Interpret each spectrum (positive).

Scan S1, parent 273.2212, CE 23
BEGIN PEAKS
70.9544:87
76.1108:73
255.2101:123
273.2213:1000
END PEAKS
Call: C19H29O+; most likely C19H28O as [M+H]+. No structure assigned. Elutes at 243 s.

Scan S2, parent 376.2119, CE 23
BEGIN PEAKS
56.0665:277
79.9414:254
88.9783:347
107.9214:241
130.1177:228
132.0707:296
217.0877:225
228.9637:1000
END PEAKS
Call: Tentative composition C21H30NO5+. Another ion of the same compound would help confirm this. Some main peaks are unassigned, so the spectrum may be mixed. Elutes at 244 s.

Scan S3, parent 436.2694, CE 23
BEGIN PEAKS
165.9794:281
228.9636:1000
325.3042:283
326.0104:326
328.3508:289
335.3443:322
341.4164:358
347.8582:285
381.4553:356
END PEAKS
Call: Tentative composition C24H38NO6+. This scan alone may not settle the call. Some main peaks are unassigned, so the spectrum may be mixed. Elutes at 247 s.

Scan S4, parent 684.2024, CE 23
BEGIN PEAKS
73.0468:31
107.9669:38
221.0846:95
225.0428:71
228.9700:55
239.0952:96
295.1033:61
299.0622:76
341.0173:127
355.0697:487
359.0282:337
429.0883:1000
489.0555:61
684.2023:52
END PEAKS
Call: Reads as siloxane background ion. Confidence 0.95. Elutes at 242 s.

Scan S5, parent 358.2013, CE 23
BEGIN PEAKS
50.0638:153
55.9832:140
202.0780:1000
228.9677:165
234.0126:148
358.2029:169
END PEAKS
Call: The ion is C21H28NO4+. This scan alone may not settle the call. Elutes at 250 s.

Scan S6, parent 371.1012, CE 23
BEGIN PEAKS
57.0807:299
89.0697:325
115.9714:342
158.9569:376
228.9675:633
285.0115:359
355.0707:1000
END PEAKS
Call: Reads as siloxane background ion. This scan alone may not settle the call. Confidence 0.93. Elutes at 245 s.

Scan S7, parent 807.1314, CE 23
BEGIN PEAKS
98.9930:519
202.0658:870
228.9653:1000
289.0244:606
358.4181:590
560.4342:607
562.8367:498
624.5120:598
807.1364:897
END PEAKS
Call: Tentative composition C40H32KO16+. Another ion of the same compound would help confirm this. Some main peaks are unassigned, so the spectrum may be mixed. Elutes at 243 s.

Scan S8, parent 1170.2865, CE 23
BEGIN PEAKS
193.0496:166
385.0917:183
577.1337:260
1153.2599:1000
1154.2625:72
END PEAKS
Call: Tentatively O=C1OCCOC(=O)c2ccc(cc2)C(=O)OCCOC(=O)c2ccc(cc2)C(=O)OCCOC(=O)c2ccc(cc2)C(=O)OCCOC(=O)c2ccc(cc2)C(=O)OCCOC(=O)c2ccc(cc2)C(=O)OCCOC(=O)c2ccc1cc2 (C60H48O24, [M+NH4]+). Confidence 0.67. Elutes at 247 s.
Possible structures for C60H48O24 [M+NH4]+ (probability): O=C1OCCOC(=O)c2ccc(cc2)C(=O)OCCOC(=O)c2ccc(cc2)C(=O)OCCOC(=O)c2ccc(cc2)C(=O)OCCOC(=O)c2ccc(cc2)C(=O)OCCOC(=O)c2ccc(cc2)C(=O)OCCOC(=O)c2ccc1cc2, p=67% | something else, p=33%
Assigned peaks: 193.0496 C10H9O4+ | 385.0917 C20H17O8+ | 1153.2599 C60H49O24+

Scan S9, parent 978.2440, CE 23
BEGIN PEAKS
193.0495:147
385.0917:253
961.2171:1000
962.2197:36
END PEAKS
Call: Likely O=C1OCCOC(=O)c2ccc(cc2)C(=O)OCCOC(=O)c2ccc(cc2)C(=O)OCCOC(=O)c2ccc(cc2)C(=O)OCCOC(=O)c2ccc(cc2)C(=O)OCCOC(=O)c2ccc1cc2 (C50H40O20, [M+NH4]+). Confidence 0.80. Elutes at 246 s.
Possible structures for C50H40O20 [M+NH4]+ (probability): O=C1OCCOC(=O)c2ccc(cc2)C(=O)OCCOC(=O)c2ccc(cc2)C(=O)OCCOC(=O)c2ccc(cc2)C(=O)OCCOC(=O)c2ccc(cc2)C(=O)OCCOC(=O)c2ccc1cc2, p=80% | something else, p=20%
Assigned peaks: 193.0495 C10H9O4+ | 385.0917 C20H17O8+ | 961.2171 C50H41O20+

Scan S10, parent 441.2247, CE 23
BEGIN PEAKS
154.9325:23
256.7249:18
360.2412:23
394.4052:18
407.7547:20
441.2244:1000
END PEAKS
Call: Tentative composition C24H34NaO6+. Another ion of the same compound would help confirm this. Elutes at 247 s.

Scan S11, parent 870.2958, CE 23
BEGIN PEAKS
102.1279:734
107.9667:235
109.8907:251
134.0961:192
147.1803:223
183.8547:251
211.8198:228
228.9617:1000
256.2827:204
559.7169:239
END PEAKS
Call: Formula: undetermined. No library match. Elutes at 248 s.

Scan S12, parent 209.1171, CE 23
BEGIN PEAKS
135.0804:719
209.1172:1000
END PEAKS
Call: C12H17O3+; most likely C12H16O3 as [M+H]+. No structure assigned. This scan alone may not settle the call. Confidence 0.74. Elutes at 251 s.
Assigned peaks: 135.0804 C9H11O+ | 209.1172 C12H17O3+ precursor

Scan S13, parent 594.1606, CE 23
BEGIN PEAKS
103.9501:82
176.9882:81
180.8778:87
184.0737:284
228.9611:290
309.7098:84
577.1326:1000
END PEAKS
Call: Tentative composition C30H28NO12+. This scan alone may not settle the call. Confidence 0.70. Elutes at 243 s.
Assigned peaks: 176.9882 CH5O10+ | 184.0737 C9H12O4+• | 577.1326 C30H25O12+

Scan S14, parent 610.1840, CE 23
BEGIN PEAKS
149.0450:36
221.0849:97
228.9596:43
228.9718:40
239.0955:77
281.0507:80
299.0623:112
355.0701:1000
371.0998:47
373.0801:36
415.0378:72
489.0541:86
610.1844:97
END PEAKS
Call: Reads as siloxane background ion. Confidence 0.95. Elutes at 246 s.

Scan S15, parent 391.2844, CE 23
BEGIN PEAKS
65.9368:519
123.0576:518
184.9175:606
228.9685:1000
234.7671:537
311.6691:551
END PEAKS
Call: Tentative composition C24H39O4+. This scan alone may not settle the call. Some main peaks are unassigned, so the spectrum may be mixed. Elutes at 246 s.

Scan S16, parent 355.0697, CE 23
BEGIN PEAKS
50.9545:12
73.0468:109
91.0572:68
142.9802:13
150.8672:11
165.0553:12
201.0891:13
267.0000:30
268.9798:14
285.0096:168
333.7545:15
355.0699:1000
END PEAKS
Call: Reads as siloxane background ion. Confidence 0.95. Elutes at 252 s.

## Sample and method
Source: Homo sapiens
Instrument: Thermo Orbitrap Exploris 240
Time: 72 hours post infection
Treatment: HCMV infection (TB40/E-GFP)
Strain: HFF-hTERT fibroblasts
Material: cultured fibroblast cells
Sample: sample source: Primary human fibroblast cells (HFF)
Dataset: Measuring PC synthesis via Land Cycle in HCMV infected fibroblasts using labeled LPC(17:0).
